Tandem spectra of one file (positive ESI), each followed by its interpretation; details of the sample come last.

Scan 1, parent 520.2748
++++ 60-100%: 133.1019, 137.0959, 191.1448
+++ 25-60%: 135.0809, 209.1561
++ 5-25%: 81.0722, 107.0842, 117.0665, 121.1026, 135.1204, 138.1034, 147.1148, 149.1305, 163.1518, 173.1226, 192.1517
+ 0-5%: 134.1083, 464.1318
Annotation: [M+NH4]+ of C24H38O11; a weak lead is CC1=CC(=O)CC(C)(C)C1C=CC(C)OC1OC(CO)C(O)C(O)C1OC1OCC(O)(CO)C1O or something close to it. tR 2.3 min.
Peak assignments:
- 209.1561 = C13H21O2+
- 191.1448 = C13H19O+
- 137.0959 = C9H13O+
- 135.0809 = C9H11O+
- 133.1019 = C10H13+
- 121.1026 = C9H13+
- 107.0842 = C8H11+
Chance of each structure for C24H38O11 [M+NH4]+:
- CC1=C(C=CC(C)OC2OC(CO)C(O)C(O)C2OC2OCC(O)(CO)C2O)C(C)(C)CC(=O)C1: 0.22
- Eriojaposide A, CC1=CC(=O)CC(C)(C)C1C=CC(C)OC1OC(COC2OCC(O)C(O)C2O)C(O)C(O)C1O: 0.16
- CC1=CC(=O)CC(C)(C)C1C=CC(C)OC1OC(CO)C(O)C(O)C1OC1OCC(O)(CO)C1O: 0.06
- CC1=CC(=O)CC(C)(C)C1C=CC(C)OC1OC(COC2OC(CO)C(O)C2O)C(O)C(O)C1O: 0.04
- none of these: 0.52

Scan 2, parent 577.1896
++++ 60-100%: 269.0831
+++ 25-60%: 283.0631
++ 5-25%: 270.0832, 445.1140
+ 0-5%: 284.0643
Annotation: Best ion formula, uncertain: C28H33O13+. tR 2.4 min.
Peak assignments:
- 445.1140 = C22H21O10+
- 269.0831 = C16H13O4+

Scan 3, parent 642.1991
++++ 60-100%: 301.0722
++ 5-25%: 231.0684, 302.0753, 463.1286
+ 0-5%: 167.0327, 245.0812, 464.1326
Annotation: C28H36NO16+; most likely C28H32O16 as [M+NH4]+. No structure assigned. tR 2.3 min.
Peak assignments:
- 301.0722 = C16H13O6+

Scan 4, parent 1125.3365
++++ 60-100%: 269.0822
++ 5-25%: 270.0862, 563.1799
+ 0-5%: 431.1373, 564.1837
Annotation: Best ion formula, uncertain: C54H61O26+. Another ion of the same compound would help confirm this. tR 2.4 min.
Peak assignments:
- 269.0822 = C16H13O4+

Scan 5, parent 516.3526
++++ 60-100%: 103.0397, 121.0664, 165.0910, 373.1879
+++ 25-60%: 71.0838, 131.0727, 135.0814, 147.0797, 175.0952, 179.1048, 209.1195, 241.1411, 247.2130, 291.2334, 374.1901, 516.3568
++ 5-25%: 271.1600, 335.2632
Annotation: Best ion formula, uncertain: C27H50NO8+. tR 4.1 min.
Peak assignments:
- 516.3568 = C27H50NO8+ precursor
- 373.1879 = C18H29O8+
- 291.2334 = C19H31O2+
- 241.1411 = C13H21O4+
- 179.1048 = C11H15O2+
- 175.0952 = C8H15O4+
- 165.0910 = C10H13O2+
- 147.0797 = C10H11O+
- 135.0814 = C9H11O+
- 121.0664 = C8H9O+
- 103.0397 = C4H7O3+
- 71.0838 = C5H11+

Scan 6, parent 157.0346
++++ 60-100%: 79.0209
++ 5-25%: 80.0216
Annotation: Best ion formula, uncertain: C4H13O2S2+. Class: Sulfoxides. tR 6.9 min.
Peak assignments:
- 79.0209 = C2H7OS+

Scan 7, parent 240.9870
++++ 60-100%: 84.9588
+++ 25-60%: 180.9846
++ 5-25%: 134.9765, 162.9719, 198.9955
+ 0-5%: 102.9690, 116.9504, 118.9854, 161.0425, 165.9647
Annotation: Reads as inorganic or metal-containing ion. tR 7.9 min.

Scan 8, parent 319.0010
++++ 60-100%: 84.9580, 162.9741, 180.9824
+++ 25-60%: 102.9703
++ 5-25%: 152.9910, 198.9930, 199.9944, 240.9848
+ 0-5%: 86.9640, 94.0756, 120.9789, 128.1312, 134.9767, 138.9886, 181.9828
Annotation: Reads as inorganic or metal-containing ion. tR 8.0 min.

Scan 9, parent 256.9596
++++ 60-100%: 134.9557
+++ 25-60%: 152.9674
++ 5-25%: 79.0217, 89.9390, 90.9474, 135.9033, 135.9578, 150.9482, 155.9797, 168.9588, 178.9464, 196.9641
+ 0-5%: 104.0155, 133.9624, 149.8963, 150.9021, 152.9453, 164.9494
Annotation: Reads as inorganic or metal-containing ion. tR 7.9 min.

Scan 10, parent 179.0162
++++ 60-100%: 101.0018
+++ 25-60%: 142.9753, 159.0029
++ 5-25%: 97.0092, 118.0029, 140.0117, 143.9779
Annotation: Best ion formula, uncertain: C4H12NaO2S2+. A better scan would help confirm this. tR 0.6 min.

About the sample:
Mass spectrometer: Maxis II HD Bruker q-TOF
Sample metadata: run type: standard; material: 2-(3-methyloxan-4-yl)ethanol
Data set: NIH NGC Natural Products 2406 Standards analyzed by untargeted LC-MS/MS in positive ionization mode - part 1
Tags: Natural Products, NIH, Standards, Spectral libraries, Pure compounds
